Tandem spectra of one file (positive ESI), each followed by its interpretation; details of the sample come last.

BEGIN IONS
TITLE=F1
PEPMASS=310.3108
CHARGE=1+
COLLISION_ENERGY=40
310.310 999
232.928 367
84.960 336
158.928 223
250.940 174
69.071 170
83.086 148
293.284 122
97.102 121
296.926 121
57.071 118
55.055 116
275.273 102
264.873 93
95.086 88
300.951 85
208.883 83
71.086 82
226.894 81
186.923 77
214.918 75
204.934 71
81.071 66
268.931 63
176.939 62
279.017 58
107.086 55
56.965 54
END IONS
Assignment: Best ion formula, uncertain: C20H40NO+. A better scan would help confirm this. RT 703 s.

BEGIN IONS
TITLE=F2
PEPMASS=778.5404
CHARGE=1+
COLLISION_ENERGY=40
184.073 999 C5H15NO4P+
473.197 714
154.942 603
136.931 583
86.097 487 C5H12N+
210.968 397
455.186 363 C22H32O8P+
319.194 280 C22H25NO+•
125.000 252 C2H6O4P+
172.952 226
228.979 195 C7H4NO6P+•
337.205 175 C22H27NO2+•
192.958 149
478.330 104 C24H49NO6P+
502.329 87 C26H49NO6P+
71.074 84
180.957 80
163.015 78 C5H8O4P+
81.070 70 C6H9+
474.198 64
118.920 62
146.982 61
95.086 57 C7H11+
104.107 54 C5H14NO+
67.055 51 C5H7+
399.162 50
198.968 49
55.055 49 C4H7+
END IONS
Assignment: Best ion formula, uncertain: C44H77NO8P+. Likely class: Glycerophospholipids. A better scan would help confirm this. The spectrum may be mixed. RT 703 s.

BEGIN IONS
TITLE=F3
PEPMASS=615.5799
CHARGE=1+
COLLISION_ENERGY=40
615.580 999 C38H76N2NaO2+ (precursor)
215.021 39
81.070 22 C6H9+
95.086 21 C7H11+
67.055 21 C5H7+
232.929 14
93.070 13 C7H9+
55.055 12 C4H7+
79.055 10 C6H7+
69.070 10 C5H9+
105.070 10 C8H9+
158.928 9
300.979 9
121.101 8 C9H13+
133.102 8 C10H13+
91.055 8 C7H7+
119.086 8 C9H11+
107.086 7 C8H11+
337.270 7
147.116 7 C11H15+
109.102 7 C8H13+
84.960 7
214.918 6
86.097 6 C5H12N+
186.923 6
478.323 6
97.101 5 C7H13+
337.205 5
END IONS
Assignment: Likely formula C38H76N2O2 ([M+Na]+, ion C38H76N2NaO2+). Another ion of the same compound would help confirm this. The spectrum may be mixed. RT 704 s.

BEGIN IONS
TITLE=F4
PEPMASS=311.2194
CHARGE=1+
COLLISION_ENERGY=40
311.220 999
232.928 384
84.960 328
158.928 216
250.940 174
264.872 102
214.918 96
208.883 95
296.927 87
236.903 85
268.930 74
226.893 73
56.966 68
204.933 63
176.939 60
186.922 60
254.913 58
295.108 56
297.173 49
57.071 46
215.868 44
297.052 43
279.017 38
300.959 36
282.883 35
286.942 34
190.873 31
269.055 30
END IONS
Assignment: Fragments with one fitting formula: 57.071 C4H9+. Formula: undetermined. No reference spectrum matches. RT 703 s.

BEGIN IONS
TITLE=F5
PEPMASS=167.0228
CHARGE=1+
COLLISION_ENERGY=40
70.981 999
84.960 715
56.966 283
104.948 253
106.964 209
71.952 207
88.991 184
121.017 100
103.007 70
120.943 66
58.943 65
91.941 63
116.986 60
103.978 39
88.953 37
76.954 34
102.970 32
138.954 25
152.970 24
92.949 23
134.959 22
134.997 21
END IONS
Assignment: Reads as inorganic or metal-containing ion. RT 701 s.

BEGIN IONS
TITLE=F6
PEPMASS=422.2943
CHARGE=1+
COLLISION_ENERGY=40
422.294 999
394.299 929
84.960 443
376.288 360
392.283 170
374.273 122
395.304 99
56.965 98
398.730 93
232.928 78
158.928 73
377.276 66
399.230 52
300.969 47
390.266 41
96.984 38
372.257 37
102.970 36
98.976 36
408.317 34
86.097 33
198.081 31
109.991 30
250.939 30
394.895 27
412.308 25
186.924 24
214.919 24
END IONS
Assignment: Mass differences fit CO to 394.299, CH2O to 392.283, CH2O2 to 376.288. Formula: undetermined. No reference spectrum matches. RT 704 s.

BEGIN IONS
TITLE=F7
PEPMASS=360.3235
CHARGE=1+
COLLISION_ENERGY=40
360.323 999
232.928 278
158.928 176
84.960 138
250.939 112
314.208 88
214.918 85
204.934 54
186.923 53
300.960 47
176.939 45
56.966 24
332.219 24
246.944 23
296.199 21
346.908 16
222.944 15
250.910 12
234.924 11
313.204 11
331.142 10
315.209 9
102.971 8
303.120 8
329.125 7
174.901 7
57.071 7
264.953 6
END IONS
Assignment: The ion is C22H43NNaO+. Another ion of the same compound would help confirm this. RT 704 s.

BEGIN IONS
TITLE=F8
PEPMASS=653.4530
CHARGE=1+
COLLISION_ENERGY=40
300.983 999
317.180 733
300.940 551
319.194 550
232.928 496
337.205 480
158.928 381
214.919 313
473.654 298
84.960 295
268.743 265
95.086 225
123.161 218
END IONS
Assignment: Best ion formula, uncertain: C39H66KO5+. Another ion of the same compound would help confirm this. RT 702 s.

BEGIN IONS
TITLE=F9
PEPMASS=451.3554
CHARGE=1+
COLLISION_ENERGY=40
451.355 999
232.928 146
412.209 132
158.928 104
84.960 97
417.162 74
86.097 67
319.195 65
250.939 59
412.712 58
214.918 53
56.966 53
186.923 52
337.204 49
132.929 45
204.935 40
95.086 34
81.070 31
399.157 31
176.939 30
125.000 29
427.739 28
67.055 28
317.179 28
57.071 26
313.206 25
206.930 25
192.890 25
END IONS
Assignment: Fragments with one fitting formula: 95.086 C7H11+, 86.097 C5H12N+, 81.070 C6H9+, 67.055 C5H7+, 57.071 C4H9+. Formula: undetermined. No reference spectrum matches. RT 701 s.

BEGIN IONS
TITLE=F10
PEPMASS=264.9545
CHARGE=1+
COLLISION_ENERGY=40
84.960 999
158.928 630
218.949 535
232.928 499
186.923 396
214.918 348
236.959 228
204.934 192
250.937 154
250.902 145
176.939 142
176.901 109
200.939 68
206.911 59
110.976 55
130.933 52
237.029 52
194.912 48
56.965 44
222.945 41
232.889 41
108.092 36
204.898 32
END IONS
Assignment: Reads as inorganic or metal-containing ion. RT 701 s.

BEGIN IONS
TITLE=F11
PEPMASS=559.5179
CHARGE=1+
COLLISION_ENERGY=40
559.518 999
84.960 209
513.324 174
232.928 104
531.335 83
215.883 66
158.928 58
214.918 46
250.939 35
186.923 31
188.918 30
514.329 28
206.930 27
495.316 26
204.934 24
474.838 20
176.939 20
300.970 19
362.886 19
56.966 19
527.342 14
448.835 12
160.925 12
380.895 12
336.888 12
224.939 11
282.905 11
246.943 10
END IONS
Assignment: Reads as inorganic or metal-containing ion. RT 703 s.

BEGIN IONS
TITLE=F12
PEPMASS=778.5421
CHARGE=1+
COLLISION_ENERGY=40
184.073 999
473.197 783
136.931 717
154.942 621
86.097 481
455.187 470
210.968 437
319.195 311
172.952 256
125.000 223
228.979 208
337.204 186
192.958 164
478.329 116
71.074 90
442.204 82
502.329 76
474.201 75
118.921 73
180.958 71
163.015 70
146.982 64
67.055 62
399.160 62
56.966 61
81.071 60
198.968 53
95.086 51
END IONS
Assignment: Best ion formula, uncertain: C44H77NO8P+. A better scan would help confirm this. The spectrum may be mixed. RT 704 s.

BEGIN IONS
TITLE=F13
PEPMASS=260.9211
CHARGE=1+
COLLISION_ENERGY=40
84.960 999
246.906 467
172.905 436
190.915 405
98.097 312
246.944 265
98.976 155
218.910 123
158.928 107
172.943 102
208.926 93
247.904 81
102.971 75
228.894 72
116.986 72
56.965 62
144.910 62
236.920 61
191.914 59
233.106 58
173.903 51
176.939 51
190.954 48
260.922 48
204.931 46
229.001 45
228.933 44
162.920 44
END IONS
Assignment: Reads as inorganic or metal-containing ion. The spectrum may be mixed. RT 703 s.

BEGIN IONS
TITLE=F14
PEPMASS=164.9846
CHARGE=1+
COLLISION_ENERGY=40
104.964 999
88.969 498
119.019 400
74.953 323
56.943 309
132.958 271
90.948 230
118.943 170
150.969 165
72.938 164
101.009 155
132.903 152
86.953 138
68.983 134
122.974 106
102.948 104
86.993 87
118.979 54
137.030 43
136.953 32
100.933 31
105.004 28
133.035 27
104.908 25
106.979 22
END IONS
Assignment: Reads as inorganic or metal-containing ion. RT 702 s.

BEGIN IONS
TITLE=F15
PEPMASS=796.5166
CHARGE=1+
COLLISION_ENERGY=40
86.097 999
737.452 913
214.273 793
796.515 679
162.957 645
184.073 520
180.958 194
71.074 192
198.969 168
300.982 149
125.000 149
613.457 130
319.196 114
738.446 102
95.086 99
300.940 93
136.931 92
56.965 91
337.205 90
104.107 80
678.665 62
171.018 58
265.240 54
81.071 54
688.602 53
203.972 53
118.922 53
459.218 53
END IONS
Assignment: Fragments with one fitting formula: 104.107 C5H14NO+, 95.086 C7H11+, 86.097 C5H12N+, 81.071 C6H9+. Formula: undetermined. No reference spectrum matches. RT 702 s.

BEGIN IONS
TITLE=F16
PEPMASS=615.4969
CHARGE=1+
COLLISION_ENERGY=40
615.489 999
81.070 52 C6H9+
300.979 45
95.086 37 C7H11+
67.055 35 C5H7+
93.070 32 C7H9+
109.101 29 C8H13+
105.070 28 C8H9+
55.055 26 C4H7+
232.929 25
91.055 24 C7H7+
121.101 24 C9H13+
107.086 23 C8H11+
214.918 21
69.070 21 C5H9+
133.102 20 C10H13+
END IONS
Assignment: Likely formula C39H66O5 ([M+H]+, ion C39H67O5+). Likely class: Glycerolipids. A better scan would help confirm this. The spectrum may be mixed. RT 701 s.

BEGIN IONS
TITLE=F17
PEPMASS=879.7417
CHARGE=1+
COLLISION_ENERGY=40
879.741 999 C55H100NaO6+ (precursor)
286.990 85
81.070 66 C6H9+
95.086 64 C7H11+
67.055 61 C5H7+
623.503 43 C39H68NaO4+
83.086 36 C6H11+
300.957 35
69.071 35 C5H9+
599.506 34 C39H67O4+
79.055 33 C6H7+
597.486 32 C37H66NaO4+
93.070 29 C7H9+
71.086 28 C5H11+
121.101 25 C9H13+
109.102 22 C8H13+
91.055 21 C7H7+
97.101 20 C7H13+
232.929 17
107.085 15 C8H11+
688.877 15
362.234 14
140.924 14
104.108 14
283.016 13
85.102 12 C6H13+
150.987 12
END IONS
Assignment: The ion is C55H100NaO6+. Likely class: Glycerolipids. RT 703 s.

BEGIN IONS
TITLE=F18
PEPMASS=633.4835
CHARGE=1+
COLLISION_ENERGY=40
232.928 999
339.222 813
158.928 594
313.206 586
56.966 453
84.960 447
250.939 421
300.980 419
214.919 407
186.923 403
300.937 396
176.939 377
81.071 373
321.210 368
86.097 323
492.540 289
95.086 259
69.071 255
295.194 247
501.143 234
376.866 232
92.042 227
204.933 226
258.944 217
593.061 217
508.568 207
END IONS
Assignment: Fragments with one fitting formula: 95.086 C7H11+, 86.097 C5H12N+, 81.071 C6H9+. Formula: undetermined. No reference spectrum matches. RT 701 s.

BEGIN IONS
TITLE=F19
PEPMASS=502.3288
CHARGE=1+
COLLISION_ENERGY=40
502.328 999 C26H49NO6P+ (precursor)
86.097 557 C5H12N+
163.015 200 C5H8O4P+
125.000 195 C2H6O4P+
71.074 111
81.070 75 C6H9+
67.055 73 C5H7+
184.074 71 C5H15NO4P+
232.928 64
214.204 64
95.086 57 C7H11+
98.984 47 H4O4P+
84.960 37
158.928 37
443.254 35
55.055 32 C4H7+
137.000 27 C3H6O4P+
69.071 26 C5H9+
181.026 26 C5H10O5P+
214.918 25
448.718 25
56.050 24 C3H6N+
250.937 22
109.101 20
93.070 20
186.923 19
300.952 18
56.965 16
END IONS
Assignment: Likely formula C26H48NO6P ([M+H]+, ion C26H49NO6P+). Likely class: Glycerophospholipids. RT 704 s.

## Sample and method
Source: Triticum aestivum
MS platform: Thermo Q Exactive HF-X Orbitrap
Extract: 80% methanol
Method: positive polarity, C18
Material: grain
Strain: Zhengmai 7698
Sample: chromatography: Reversed phase; Thermo Hypersil GOLD C18 (100 x 2.1mm, 1.9um); cultivar: ZM7698
Data set: Comparative untargeted metabolomics analysis the wheat grains in cultivars zhengmai 7698 and zhoumai 22
Accession: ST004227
